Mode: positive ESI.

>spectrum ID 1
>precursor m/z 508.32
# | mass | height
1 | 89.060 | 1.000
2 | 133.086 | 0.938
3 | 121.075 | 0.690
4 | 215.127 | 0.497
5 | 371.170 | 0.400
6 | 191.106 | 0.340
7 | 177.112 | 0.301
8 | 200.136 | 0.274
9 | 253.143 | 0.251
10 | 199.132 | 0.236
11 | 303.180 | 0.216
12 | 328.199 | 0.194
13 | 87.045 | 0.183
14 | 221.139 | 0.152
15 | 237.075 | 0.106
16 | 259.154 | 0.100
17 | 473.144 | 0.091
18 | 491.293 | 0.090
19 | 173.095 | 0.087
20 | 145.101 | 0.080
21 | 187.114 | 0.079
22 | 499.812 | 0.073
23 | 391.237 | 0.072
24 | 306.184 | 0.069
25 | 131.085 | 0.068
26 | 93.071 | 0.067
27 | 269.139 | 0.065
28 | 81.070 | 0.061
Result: Small ions: 145.101 C11H13+, 131.085 C10H11+, 121.075 C7H9N2+, 93.071 C7H9+, 89.060 C4H9O2+, 87.045 C4H7O2+, 81.070 C6H9+. No formula scored well. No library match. It comes off at 283 s.

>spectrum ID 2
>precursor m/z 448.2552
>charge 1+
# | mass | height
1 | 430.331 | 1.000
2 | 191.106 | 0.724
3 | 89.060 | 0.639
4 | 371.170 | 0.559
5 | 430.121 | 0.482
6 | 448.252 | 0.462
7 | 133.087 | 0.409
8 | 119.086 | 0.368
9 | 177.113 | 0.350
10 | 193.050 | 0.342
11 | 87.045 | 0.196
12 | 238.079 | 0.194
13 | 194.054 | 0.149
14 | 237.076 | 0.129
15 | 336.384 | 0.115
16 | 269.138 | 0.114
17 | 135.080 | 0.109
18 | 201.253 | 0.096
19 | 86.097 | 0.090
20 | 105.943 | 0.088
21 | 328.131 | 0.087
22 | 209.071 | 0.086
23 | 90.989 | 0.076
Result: Small ions: 135.080 C9H11O+, 119.086 C9H11+, 89.060 C4H9O2+, 87.045 C4H7O2+, 86.097 C5H12N+. No formula scored well. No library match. It comes off at 285 s.

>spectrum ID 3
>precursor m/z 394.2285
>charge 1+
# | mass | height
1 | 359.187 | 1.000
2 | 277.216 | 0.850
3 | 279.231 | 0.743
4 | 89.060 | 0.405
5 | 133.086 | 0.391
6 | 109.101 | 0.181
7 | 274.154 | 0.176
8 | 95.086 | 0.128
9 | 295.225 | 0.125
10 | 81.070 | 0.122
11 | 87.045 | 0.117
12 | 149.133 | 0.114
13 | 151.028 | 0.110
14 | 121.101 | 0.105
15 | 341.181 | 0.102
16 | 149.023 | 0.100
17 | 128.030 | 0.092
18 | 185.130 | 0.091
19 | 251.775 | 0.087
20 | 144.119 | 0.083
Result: Small ions: 149.133 C11H17+, 121.101 C9H13+, 109.101 C8H13+, 95.086 C7H11+, 89.060 C4H9O2+, 87.045 C4H7O2+, 81.070 C6H9+. No formula scored well. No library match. It comes off at 288 s.

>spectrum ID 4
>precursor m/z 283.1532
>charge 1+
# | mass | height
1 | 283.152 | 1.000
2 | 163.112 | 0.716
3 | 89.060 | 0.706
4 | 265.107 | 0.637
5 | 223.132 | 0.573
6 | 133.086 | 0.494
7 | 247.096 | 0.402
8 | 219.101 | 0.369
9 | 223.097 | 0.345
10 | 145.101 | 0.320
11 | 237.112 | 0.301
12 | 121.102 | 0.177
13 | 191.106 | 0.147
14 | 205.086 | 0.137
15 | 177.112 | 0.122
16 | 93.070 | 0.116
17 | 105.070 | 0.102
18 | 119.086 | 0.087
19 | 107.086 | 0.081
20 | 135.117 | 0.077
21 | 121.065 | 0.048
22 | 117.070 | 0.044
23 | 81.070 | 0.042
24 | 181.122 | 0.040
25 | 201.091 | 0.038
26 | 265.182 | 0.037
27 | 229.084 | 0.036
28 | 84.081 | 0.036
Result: Small ions: 145.101 C11H13+, 135.117 C10H15+, 121.102 C9H13+, 119.086 C9H11+, 117.070 C9H9+, 107.086 C8H11+, 105.070 C8H9+, 93.070 C7H9+, 89.060 C4H9O2+, 84.081 C5H10N+, 81.070 C6H9+. No formula scored well. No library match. It comes off at 287 s.

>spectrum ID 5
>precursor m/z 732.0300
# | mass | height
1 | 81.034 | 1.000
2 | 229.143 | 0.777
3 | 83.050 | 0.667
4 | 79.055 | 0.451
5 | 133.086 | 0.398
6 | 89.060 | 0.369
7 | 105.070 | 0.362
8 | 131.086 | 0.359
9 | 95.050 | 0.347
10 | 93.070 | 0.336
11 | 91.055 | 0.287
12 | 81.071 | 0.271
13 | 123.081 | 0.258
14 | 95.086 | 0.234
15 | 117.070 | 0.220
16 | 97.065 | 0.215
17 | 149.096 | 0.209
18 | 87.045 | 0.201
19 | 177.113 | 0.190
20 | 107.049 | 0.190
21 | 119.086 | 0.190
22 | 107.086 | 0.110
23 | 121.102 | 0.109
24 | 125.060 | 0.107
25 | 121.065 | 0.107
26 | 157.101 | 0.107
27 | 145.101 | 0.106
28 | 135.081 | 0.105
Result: Small ions: 157.101 C12H13+, 145.101 C11H13+, 135.081 C9H11O+, 131.086 C10H11+, 125.060 C7H9O2+, 123.081 C8H11O+, 121.102 C9H13+, 121.065 C8H9O+, 119.086 C9H11+, 117.070 C9H9+, 107.086 C8H11+, 107.049 C7H7O+, 105.070 C8H9+, 97.065 C6H9O+, 95.086 C7H11+, 95.050 C6H7O+, 93.070 C7H9+, 91.055 C7H7+, 89.060 C4H9O2+, 87.045 C4H7O2+, 83.050 C5H7O+, 81.071 C6H9+, 81.034 C5H5O+, 79.055 C6H7+. No formula scored well. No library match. It comes off at 284 s.

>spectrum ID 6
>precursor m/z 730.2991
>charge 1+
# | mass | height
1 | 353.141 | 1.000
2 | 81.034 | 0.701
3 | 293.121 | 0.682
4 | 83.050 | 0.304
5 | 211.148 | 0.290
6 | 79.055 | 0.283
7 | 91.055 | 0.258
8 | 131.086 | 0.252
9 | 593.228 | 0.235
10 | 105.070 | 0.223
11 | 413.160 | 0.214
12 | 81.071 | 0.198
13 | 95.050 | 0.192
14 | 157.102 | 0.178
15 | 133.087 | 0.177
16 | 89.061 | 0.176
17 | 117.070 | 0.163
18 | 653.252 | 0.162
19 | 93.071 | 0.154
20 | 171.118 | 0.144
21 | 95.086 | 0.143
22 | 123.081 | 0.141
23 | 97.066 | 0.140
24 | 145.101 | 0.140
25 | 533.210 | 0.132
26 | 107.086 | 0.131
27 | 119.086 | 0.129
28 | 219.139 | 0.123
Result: Small ions: 171.118 C13H15+, 157.102 C12H13+, 145.101 C11H13+, 131.086 C10H11+, 123.081 C8H11O+, 119.086 C9H11+, 117.070 C9H9+, 107.086 C8H11+, 105.070 C8H9+, 97.066 C6H9O+, 95.086 C7H11+, 95.050 C6H7O+, 93.071 C7H9+, 91.055 C7H7+, 83.050 C5H7O+, 81.071 C6H9+, 81.034 C5H5O+, 79.055 C6H7+. No formula scored well. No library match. It comes off at 284 s.

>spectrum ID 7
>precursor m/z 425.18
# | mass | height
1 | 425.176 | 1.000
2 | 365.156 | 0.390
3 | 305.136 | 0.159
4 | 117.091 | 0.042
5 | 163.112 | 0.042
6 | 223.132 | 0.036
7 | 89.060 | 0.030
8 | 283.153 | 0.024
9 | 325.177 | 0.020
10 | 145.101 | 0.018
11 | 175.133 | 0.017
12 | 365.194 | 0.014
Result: Small ions: 117.091 C6H13O2+, 89.060 C4H9O2+. No formula scored well. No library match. It comes off at 286 s.

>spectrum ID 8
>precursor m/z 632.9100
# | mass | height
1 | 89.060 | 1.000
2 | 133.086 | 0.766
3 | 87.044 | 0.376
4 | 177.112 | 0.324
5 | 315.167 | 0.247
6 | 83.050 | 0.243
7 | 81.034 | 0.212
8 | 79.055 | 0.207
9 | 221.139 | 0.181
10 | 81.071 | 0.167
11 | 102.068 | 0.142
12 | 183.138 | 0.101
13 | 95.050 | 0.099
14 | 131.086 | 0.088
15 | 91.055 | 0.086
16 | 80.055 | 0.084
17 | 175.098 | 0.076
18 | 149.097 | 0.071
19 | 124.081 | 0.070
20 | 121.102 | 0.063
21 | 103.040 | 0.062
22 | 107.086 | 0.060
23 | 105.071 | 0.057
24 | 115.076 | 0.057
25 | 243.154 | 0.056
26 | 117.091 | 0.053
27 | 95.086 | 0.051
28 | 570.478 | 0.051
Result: Small ions: 149.097 C10H13O+, 131.086 C10H11+, 121.102 C9H13+, 117.091 C6H13O2+, 115.076 C6H11O2+, 107.086 C8H11+, 103.040 C4H7O3+, 95.086 C7H11+, 95.050 C6H7O+, 91.055 C7H7+, 89.060 C4H9O2+, 87.044 C4H7O2+, 83.050 C5H7O+, 81.071 C6H9+, 81.034 C5H5O+, 79.055 C6H7+. No formula scored well. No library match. It comes off at 291 s.

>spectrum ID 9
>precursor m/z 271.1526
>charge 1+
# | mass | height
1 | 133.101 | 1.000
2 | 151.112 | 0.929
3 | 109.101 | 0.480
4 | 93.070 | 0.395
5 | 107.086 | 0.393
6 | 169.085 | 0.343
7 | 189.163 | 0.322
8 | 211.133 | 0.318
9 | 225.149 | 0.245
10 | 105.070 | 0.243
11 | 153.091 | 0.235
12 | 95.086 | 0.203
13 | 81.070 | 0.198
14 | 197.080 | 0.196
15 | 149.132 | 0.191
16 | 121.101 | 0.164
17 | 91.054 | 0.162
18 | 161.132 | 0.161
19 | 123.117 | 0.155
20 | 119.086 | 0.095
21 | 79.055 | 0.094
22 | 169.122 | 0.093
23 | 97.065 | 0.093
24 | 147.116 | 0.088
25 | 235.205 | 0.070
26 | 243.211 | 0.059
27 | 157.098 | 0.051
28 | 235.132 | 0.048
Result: Small ions: 161.132 C12H17+, 149.132 C11H17+, 147.116 C11H15+, 123.117 C9H15+, 121.101 C9H13+, 119.086 C9H11+, 109.101 C8H13+, 107.086 C8H11+, 105.070 C8H9+, 97.065 C6H9O+, 95.086 C7H11+, 93.070 C7H9+, 91.054 C7H7+, 81.070 C6H9+, 79.055 C6H7+. No formula scored well. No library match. It comes off at 293 s.

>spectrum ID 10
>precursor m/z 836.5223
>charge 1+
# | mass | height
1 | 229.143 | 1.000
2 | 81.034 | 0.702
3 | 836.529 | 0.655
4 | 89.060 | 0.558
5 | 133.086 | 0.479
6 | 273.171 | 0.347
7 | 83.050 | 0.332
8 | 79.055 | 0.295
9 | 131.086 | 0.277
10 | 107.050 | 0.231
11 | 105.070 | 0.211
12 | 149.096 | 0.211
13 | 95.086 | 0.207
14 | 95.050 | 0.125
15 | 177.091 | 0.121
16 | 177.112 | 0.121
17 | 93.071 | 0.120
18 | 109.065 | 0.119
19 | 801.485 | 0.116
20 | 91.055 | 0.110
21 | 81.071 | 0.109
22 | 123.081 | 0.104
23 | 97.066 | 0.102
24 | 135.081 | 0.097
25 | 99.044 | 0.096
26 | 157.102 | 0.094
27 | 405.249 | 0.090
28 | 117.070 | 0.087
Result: Small ions: 157.102 C12H13+, 135.081 C9H11O+, 131.086 C10H11+, 123.081 C8H11O+, 117.070 C9H9+, 109.065 C7H9O+, 107.050 C7H7O+, 105.070 C8H9+, 99.044 C5H7O2+, 97.066 C6H9O+, 95.086 C7H11+, 95.050 C6H7O+, 93.071 C7H9+, 91.055 C7H7+, 89.060 C4H9O2+, 83.050 C5H7O+, 81.071 C6H9+, 81.034 C5H5O+, 79.055 C6H7+. No formula scored well. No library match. It comes off at 288 s.

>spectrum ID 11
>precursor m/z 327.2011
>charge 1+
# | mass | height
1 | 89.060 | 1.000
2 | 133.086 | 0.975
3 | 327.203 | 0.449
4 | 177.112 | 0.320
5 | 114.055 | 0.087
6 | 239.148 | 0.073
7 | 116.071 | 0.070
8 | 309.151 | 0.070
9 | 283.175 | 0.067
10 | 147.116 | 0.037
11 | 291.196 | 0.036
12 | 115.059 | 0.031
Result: Small ions: 116.071 C5H10NO2+, 114.055 C5H8NO2+, 89.060 C4H9O2+. No formula scored well. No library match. It comes off at 286 s.

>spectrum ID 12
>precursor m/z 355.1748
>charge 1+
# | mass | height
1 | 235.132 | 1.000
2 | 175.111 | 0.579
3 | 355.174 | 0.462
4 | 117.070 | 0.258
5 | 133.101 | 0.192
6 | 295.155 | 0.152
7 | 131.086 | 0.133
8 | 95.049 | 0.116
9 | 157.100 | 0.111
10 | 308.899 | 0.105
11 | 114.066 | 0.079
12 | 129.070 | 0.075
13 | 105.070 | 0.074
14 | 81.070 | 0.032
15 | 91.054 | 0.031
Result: Small ions: 131.086 C10H11+, 129.070 C10H9+, 117.070 C9H9+, 114.066 C4H8N3O+, 105.070 C8H9+, 95.049 C6H7O+. No formula scored well. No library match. It comes off at 293 s.

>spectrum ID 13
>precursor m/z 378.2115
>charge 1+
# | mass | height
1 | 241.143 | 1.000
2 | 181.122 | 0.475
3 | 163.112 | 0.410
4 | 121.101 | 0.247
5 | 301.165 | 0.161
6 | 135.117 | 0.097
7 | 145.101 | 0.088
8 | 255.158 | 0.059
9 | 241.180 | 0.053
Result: Small ions: 145.101 C11H13+, 135.117 C10H15+, 121.101 C9H13+. No formula scored well. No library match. It comes off at 291 s.

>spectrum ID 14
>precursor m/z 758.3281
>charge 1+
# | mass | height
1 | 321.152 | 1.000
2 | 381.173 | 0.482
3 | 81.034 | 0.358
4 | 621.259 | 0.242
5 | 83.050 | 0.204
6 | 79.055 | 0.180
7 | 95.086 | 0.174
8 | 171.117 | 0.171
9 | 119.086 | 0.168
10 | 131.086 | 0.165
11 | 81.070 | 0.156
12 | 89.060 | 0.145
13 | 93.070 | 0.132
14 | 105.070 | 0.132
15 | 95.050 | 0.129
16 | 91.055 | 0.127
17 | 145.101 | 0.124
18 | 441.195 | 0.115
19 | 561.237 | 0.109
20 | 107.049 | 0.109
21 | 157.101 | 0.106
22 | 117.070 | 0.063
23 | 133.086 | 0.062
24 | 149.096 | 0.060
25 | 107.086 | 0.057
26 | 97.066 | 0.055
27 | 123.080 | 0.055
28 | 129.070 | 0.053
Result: Small ions: 171.117 C13H15+, 157.101 C12H13+, 145.101 C11H13+, 131.086 C10H11+, 129.070 C10H9+, 119.086 C9H11+, 117.070 C9H9+, 107.086 C8H11+, 107.049 C7H7O+, 105.070 C8H9+, 97.066 C6H9O+, 95.086 C7H11+, 95.050 C6H7O+, 93.070 C7H9+, 91.055 C7H7+, 89.060 C4H9O2+, 83.050 C5H7O+, 81.070 C6H9+, 81.034 C5H5O+, 79.055 C6H7+. No formula scored well. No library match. It comes off at 290 s.

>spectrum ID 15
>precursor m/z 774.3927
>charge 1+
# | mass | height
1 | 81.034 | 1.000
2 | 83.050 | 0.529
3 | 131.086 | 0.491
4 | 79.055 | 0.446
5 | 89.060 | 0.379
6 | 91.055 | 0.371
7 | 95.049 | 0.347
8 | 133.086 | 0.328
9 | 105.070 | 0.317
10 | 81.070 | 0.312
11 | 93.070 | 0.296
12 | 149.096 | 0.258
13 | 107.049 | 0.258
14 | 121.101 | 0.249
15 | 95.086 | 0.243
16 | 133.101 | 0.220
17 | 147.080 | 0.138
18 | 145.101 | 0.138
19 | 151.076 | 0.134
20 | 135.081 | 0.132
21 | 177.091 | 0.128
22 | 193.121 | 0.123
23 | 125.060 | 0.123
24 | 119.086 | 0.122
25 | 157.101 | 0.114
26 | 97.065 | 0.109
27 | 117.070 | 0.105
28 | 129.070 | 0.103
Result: Small ions: 157.101 C12H13+, 149.096 C10H13O+, 145.101 C11H13+, 135.081 C9H11O+, 131.086 C10H11+, 129.070 C10H9+, 125.060 C7H9O2+, 121.101 C9H13+, 119.086 C9H11+, 117.070 C9H9+, 107.049 C7H7O+, 105.070 C8H9+, 97.065 C6H9O+, 95.086 C7H11+, 95.049 C6H7O+, 93.070 C7H9+, 91.055 C7H7+, 89.060 C4H9O2+, 83.050 C5H7O+, 81.070 C6H9+, 81.034 C5H5O+, 79.055 C6H7+. No formula scored well. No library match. It comes off at 287 s.

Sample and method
Source: Homo sapiens
Instrument: Q Exactive
Method: Q Exactive
Material: feces
Study: AMG SeedGrant
Repository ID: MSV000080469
